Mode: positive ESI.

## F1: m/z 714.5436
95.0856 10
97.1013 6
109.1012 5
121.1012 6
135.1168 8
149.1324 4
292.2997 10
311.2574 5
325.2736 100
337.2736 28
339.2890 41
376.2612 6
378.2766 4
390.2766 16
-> Likely formula C40H76NO7P ([M+H]+, ion C40H77NO7P+). Class: Glycerophospholipids. RT = 55.3 min.
Peak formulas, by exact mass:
390.2766 = C20H41NO4P+
378.2766 = C19H41NO4P+
376.2612 = C19H39NO4P+
339.2890 = C21H39O3+
337.2736 = C21H37O3+
325.2736 = C20H37O3+
311.2574 = C19H35O3+
292.2997 = C20H38N+
149.1324 = C11H17+
135.1168 = C10H15+
121.1012 = C9H13+
109.1012 = C8H13+
97.1013 = C7H13+
95.0856 = C7H11+

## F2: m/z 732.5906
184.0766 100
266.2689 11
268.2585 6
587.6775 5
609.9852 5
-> Likely formula C41H82NO7P ([M+H]+, ion C41H83NO7P+). Class: Glycerophospholipids. RT = 55.5 min.
Peak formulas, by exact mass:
184.0766 = C12H10NO+

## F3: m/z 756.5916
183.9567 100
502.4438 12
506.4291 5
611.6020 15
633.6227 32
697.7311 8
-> Probably PE 38:1, C43H84NO8P, as [M+H-H2O]+. A better scan would help confirm this. RT = 55.8 min.
Peak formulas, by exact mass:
611.6020 = C42H77NO+•

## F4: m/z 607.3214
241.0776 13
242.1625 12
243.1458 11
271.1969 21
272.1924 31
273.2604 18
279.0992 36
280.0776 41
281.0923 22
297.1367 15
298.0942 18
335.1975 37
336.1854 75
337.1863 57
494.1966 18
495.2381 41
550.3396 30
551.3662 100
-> Ion formula probably C33H51O6P2+. The selected precursor is its M+2 isotope peak. RT = 55.8 min

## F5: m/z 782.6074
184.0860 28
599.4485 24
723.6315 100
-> Ion formula probably C45H85NO7P+. A better scan would help confirm this. RT = 55.9 min

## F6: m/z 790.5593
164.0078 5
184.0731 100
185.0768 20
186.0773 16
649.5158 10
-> A weak lead: PS 36:1, C42H80NO10P, [M+H]+. The call may need more than this one scan. RT = 55.9 min.
Peak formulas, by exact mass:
649.5158 = C36H74O7P+ (C6H7NO3 lost)
184.0731 = C5H15NO4P+

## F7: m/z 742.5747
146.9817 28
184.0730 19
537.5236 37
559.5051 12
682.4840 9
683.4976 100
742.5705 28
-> Ion formula probably C40H82NNaO7P+. Class: Glycerophospholipids. RT = 56.0 min.
Peak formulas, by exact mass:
742.5705 = precursor
683.4976 = C37H73NaO7P+ (C3H9N lost)
559.5051 = C35H68NaO3+ (C5H14NO4P lost)
537.5236 = C35H69O3+
146.9817 = C2H5NaO4P+

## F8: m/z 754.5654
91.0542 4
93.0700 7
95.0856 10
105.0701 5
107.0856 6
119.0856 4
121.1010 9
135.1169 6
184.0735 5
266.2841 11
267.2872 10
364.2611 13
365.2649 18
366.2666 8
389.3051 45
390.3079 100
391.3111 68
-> Low-mass fragments fit 135.1169 C10H15+, 121.1010 C9H13+, 107.0856 C8H11+, 95.0856 C7H11+, 93.0700 C7H9+. No confident formula. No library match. RT = 56.0 min

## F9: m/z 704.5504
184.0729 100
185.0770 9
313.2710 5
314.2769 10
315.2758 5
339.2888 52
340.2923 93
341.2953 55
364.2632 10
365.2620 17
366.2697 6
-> A weak lead: PE O-34:2, C39H76NO7P, [M+H]+. The selected precursor is its M+2 isotope peak. RT = 56.3 min

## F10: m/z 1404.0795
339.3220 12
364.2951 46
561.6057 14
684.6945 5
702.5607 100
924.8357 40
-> Ion formula probably C78H153N2O14P2+. This ion alone may not settle the call. Some main peaks are unassigned, so the spectrum may be mixed. RT = 56.5 min

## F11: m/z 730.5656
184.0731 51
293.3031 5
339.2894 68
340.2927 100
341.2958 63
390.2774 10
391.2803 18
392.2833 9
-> Ion formula probably C41H79NO7P+. The selected precursor is its M+2 isotope peak. RT = 56.7 min

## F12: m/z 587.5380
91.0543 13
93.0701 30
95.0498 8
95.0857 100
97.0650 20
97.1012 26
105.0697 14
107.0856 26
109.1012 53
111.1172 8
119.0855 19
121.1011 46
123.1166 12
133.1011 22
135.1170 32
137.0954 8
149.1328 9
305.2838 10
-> Ion formula probably C39H71O3+. RT = 56.7 min.
Peak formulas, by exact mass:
305.2838 = C21H37O+
149.1328 = C11H17+
137.0954 = C9H13O+
135.1170 = C10H15+
133.1011 = C10H13+
123.1166 = C9H15+
121.1011 = C9H13+
119.0855 = C9H11+
111.1172 = C8H15+
109.1012 = C8H13+
107.0856 = C8H11+
105.0697 = C8H9+
97.1012 = C7H13+
97.0650 = C6H9O+
95.0857 = C7H11+
95.0498 = C6H7O+
93.0701 = C7H9+
91.0543 = C7H7+

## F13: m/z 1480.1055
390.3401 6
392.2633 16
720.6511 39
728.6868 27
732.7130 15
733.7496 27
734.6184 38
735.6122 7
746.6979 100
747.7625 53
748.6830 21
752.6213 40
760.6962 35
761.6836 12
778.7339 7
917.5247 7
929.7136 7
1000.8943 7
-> Ion formula probably C84H157N2O14P2+. This ion alone may not settle the call. Some main peaks are unassigned, so the spectrum may be mixed. RT = 56.8 min

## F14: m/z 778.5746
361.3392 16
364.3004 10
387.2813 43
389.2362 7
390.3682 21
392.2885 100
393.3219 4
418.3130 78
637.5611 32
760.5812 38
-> Ion formula probably C45H81NO7P+. RT = 57.0 min

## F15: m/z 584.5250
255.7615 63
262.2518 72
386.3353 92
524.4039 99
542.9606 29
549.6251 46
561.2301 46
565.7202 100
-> Ion formula probably C35H70NO5+. RT = 57.0 min

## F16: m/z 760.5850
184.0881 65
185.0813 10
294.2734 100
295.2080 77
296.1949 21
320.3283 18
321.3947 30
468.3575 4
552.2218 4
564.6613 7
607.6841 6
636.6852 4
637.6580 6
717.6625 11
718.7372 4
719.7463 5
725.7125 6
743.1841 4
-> Composition C42H83NO8P+; not identified further. RT = 57.1 min

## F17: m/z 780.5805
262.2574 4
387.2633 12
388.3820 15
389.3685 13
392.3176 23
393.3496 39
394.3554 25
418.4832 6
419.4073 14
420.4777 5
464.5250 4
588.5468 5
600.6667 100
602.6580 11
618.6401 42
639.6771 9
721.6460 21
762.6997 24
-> Ion formula probably C45H81NO7P+. The selected precursor is its M+2 isotope peak. RT = 57.1 min

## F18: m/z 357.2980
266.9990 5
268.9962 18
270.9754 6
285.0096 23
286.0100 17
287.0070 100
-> Likely formula C21H40O4 ([M+H]+, ion C21H41O4+). Some main peaks are unassigned, so the spectrum may be mixed. RT = 57.3 min

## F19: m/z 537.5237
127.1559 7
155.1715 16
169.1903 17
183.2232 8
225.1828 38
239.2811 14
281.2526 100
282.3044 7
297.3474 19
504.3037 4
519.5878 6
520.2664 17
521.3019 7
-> Ion formula probably C35H69O3+. This ion alone may not settle the call. Some main peaks are unassigned, so the spectrum may be mixed. RT = 57.3 min

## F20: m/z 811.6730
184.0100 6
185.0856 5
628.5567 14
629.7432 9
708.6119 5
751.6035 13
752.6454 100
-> A weak lead: SM 42:3;O2, C47H91N2O6P, [M+H]+. A better scan would help confirm this. RT = 57.4 min.
Peak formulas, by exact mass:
751.6035 = C45H84O6P+ (C2H8N2 lost)

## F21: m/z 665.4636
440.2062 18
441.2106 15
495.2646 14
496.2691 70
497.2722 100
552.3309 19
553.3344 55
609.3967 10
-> Ranked ion formulas (unconfirmed): C38H65O9+ 0.46. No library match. RT = 57.4 min

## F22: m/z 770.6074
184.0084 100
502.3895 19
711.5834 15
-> Ion formula probably C44H85NO7P+. RT = 57.5 min

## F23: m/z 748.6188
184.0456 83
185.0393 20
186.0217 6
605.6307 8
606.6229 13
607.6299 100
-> Ion formula probably C42H87NO7P+. A better scan would help confirm this. RT = 57.6 min

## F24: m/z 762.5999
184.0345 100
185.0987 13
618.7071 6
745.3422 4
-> Ion formula probably C42H85NO8P+. A better scan would help confirm this. RT = 57.9 min

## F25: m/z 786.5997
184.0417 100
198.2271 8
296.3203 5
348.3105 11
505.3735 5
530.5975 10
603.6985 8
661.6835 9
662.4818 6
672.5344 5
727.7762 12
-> Ion formula probably C44H85NO8P+. Some main peaks are unassigned, so the spectrum may be mixed. RT = 58.0 min

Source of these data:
Organism: Homo sapiens
MS platform: LTQ Orbitrap Velos
Study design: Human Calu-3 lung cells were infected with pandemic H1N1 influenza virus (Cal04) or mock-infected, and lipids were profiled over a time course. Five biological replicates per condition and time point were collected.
Time: 12 h
Strain: Calu-3
Treatment: pandemic H1N1 influenza virus (Cal04)
Method: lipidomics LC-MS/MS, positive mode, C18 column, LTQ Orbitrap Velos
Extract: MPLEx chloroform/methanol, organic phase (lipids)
Material: cultured lung cells, lipid extract
Study: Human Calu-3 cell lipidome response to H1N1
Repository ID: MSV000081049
